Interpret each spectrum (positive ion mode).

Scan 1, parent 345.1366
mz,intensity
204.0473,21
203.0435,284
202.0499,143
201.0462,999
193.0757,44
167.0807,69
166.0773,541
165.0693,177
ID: Likely De(carboxymethoxy) cetirizine acetic acid, O=C(O)CN1CCN(C(c2ccccc2)c2ccc(Cl)cc2)CC1 (C19H21ClN2O2, [M+H]+). Likely class: Benzene and substituted derivatives. (p = 0.78). tR 305 s.
Ranked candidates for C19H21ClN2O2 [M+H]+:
De(carboxymethoxy) cetirizine acetic acid, O=C(O)CN1CCN(C(c2ccccc2)c2ccc(Cl)cc2)CC1 (0.78)
not listed (0.22)
Fragment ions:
165.0693 = C13H9+
166.0773 = C13H10+•
193.0757 = C13H9N2+
201.0462 = C13H10Cl+ (piece *C(c1ccccc1)c1ccc(Cl)cc1)

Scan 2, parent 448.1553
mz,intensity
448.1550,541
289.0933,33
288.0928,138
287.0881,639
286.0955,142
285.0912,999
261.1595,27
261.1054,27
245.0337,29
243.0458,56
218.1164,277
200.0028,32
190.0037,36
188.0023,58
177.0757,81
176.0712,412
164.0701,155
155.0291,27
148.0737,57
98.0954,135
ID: Likely Aripiprazole, O=C1CCc2ccc(OCCCCN3CCN(c4cccc(Cl)c4Cl)CC3)cc2N1 (C23H27Cl2N3O2, [M+H]+). Likely class: Diazinanes. (p = 0.88). tR 310 s.
Ranked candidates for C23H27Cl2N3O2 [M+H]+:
Aripiprazole, O=C1CCc2ccc(OCCCCN3CCN(c4cccc(Cl)c4Cl)CC3)cc2N1 (0.88)
not listed (0.12)
Fragment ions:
98.0954 = C6H12N+
164.0701 = C9H10NO2+ (piece *Oc1ccc2c(c1)NC(=O)CC2)
176.0712 = C10H10NO2+ (piece *COc1ccc2c(c1)NC(=O)CC2)
188.0023 = C8H8Cl2N+
218.1164 = C13H16NO2+ (piece *CCCCOc1ccc2c(c1)NC(=O)CC2)
243.0458 = C11H13Cl2N2+ (piece *CN1CCN(c2cccc(Cl)c2Cl)CC1)
285.0912 = C14H19Cl2N2+ (piece *CCCCN1CCN(c2cccc(Cl)c2Cl)CC1)
448.1550 = C23H28Cl2N3O2+ (precursor)

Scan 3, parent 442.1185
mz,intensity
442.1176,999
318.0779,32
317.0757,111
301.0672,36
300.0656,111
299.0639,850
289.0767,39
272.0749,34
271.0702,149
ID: Likely Dolutegravir, CC1CCOC2Cn3cc(C(=O)NCc4ccc(F)cc4F)c(=O)c(O)c3C(=O)N12 (C20H19F2N3O5, [M+Na]+). Likely class: Pyridines and derivatives. (p = 0.87). tR 313 s.
Ranked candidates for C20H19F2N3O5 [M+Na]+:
Dolutegravir, CC1CCOC2Cn3cc(C(=O)NCc4ccc(F)cc4F)c(=O)c(O)c3C(=O)N12 (0.87)
not listed (0.13)

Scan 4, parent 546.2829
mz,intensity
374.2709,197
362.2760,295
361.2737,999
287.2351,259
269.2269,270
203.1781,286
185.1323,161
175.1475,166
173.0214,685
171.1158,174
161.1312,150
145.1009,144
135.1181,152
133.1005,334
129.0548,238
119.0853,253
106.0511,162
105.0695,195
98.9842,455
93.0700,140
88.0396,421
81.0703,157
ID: Tentatively the lipid LPS 20:4 (C26H44NO9P, [M+H]+). (p = 0.57). tR 403 s.
Fragment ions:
81.0703 = C6H9+
88.0396 = C3H6NO2+
93.0700 = C7H9+
98.9842 = H4O4P+
105.0695 = C8H9+
119.0853 = C9H11+
129.0548 = C6H9O3+
133.1005 = C10H13+
145.1009 = C11H13+
171.1158 = C13H15+
173.0214 = C3H10O6P+
175.1475 = C13H19+
185.1323 = C14H17+
203.1781 = C15H23+
269.2269 = C20H29+
361.2737 = C23H37O3+

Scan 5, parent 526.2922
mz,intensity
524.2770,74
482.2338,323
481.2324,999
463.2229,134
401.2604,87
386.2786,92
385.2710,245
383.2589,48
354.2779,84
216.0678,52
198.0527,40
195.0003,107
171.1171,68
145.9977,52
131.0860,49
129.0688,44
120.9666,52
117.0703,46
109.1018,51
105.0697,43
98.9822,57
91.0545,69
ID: Composition C27H45NO7P+; not identified further. Likely class: Glycerophospholipids. A better scan would help confirm this. (p = 0.97). tR 407 s.
Fragment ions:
91.0545 = C7H7+
105.0697 = C8H9+
109.1018 = C8H13+
117.0703 = C9H9+
129.0688 = C10H9+
131.0860 = C10H11+
171.1171 = C13H15+
198.0527 = C5H13NO5P+
383.2589 = C25H35O3+
463.2229 = C25H36O6P+ loss of C2H9NO
481.2324 = C25H38O7P+ loss of C2H7N

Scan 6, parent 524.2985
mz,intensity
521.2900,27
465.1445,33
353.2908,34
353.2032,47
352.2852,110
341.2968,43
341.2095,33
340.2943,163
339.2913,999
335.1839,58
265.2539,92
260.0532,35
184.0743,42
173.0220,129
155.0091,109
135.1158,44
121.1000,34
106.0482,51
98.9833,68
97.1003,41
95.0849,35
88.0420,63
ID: Tentative composition C24H47NO9P+. The call may need more than this one scan. tR 425 s.

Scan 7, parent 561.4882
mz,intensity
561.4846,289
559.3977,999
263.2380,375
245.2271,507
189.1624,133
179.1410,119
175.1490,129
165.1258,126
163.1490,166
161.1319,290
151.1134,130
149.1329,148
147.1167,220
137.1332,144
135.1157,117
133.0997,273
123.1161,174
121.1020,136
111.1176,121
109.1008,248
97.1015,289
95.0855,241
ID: Composition C36H65O4+; not identified further. A better scan would help confirm this. (p = 0.97). tR 513 s.
Fragment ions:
95.0855 = C7H11+
97.1015 = C7H13+
109.1008 = C8H13+
111.1176 = C8H15+
123.1161 = C9H15+
135.1157 = C10H15+
137.1332 = C10H17+
147.1167 = C11H15+
149.1329 = C11H17+
161.1319 = C12H17+
245.2271 = C18H29+
561.4846 = C36H65O4+ (precursor)

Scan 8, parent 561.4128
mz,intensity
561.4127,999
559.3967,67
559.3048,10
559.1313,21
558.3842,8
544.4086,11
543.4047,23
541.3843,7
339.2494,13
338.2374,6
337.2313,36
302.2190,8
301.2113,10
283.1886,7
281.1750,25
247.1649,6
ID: Ranked ion formulas (unconfirmed): C29H57N2O8+, score 0.29. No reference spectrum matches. tR 533 s.

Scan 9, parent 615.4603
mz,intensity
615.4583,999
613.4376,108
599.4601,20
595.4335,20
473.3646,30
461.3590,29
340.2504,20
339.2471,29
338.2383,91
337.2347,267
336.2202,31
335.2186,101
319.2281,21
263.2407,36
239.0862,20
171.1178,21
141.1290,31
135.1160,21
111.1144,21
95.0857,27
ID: C36H64NaO6+; most likely C36H64O6 as [M+Na]+. No structure assigned. A better scan would help confirm this. (p = 0.79). tR 562 s.
Fragment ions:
95.0857 = C7H11+
135.1160 = C10H15+
335.2186 = C18H32NaO4+
337.2347 = C18H34NaO4+
461.3590 = C27H50NaO4+
615.4583 = C36H64NaO6+ (precursor)

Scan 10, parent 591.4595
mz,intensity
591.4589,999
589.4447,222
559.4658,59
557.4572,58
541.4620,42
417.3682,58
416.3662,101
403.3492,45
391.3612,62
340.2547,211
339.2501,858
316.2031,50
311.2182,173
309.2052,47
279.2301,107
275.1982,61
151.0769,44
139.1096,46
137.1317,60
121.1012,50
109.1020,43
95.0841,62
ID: Tentative composition C34H64NaO6+. (p = 0.65). tR 567 s.
Fragment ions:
109.1020 = C8H13+
121.1012 = C9H13+
137.1317 = C10H17+
139.1096 = C7H16NaO+
275.1982 = C16H28NaO2+
279.2301 = C16H32NaO2+
309.2052 = C18H29O4+
311.2182 = C16H32NaO4+
339.2501 = C18H36NaO4+
417.3682 = C26H50NaO2+
591.4589 = C34H64NaO6+ (precursor)

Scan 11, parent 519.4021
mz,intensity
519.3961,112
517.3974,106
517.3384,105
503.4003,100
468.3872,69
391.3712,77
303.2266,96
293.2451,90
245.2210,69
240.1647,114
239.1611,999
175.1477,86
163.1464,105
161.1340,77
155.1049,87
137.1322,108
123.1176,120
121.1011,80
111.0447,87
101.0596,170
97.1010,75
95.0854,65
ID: Low-mass fragments fit 137.1322 C10H17+, 121.1011 C9H13+, 101.0596 C5H9O2+, 97.1010 C7H13+, 95.0854 C7H11+. Formula: undetermined. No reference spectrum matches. tR 575 s.

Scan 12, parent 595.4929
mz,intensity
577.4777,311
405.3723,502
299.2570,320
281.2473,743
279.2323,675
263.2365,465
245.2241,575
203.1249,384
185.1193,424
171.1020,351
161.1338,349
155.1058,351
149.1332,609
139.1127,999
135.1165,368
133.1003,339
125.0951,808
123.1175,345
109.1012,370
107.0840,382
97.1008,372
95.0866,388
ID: Tentative composition C36H67O6+. (p = 0.77). tR 588 s.
Fragment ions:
97.1008 = C7H13+
109.1012 = C8H13+
123.1175 = C9H15+
125.0951 = C8H13O+
133.1003 = C10H13+
135.1165 = C10H15+
149.1332 = C11H17+
155.1058 = C9H15O2+
171.1020 = C9H15O3+
263.2365 = C18H31O+
279.2323 = C18H31O2+
281.2473 = C18H33O2+
299.2570 = C18H35O3+
405.3723 = C27H49O2+

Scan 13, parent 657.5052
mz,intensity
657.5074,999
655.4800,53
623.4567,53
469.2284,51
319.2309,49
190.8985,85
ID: Composition C39H70NaO6+; not identified further. A better scan would help confirm this. tR 640 s.

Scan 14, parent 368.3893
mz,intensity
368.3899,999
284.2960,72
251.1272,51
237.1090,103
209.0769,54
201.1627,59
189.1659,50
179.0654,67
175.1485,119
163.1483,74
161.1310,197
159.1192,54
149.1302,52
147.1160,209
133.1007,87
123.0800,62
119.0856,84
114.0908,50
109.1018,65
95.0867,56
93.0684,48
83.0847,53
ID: Tentative composition C24H50NO+. The call may need more than this one scan. tR 659 s.

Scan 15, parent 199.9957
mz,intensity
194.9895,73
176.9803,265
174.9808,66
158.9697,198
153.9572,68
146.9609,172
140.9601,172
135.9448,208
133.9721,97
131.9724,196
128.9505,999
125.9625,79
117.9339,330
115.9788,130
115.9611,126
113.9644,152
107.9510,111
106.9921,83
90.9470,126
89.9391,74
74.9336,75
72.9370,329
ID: Reads as inorganic or metal-containing ion. (p = 0.80). tR 809 s.

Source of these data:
Sample origin: Homo sapiens
MS platform: maXis
Clinical group: HIV infection
Extract: ethanol-water (9:1)
Material: blood plasma
Method: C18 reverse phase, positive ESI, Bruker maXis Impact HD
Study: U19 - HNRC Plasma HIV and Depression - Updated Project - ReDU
Keywords: HNRC, Plasma, HIV, Depression
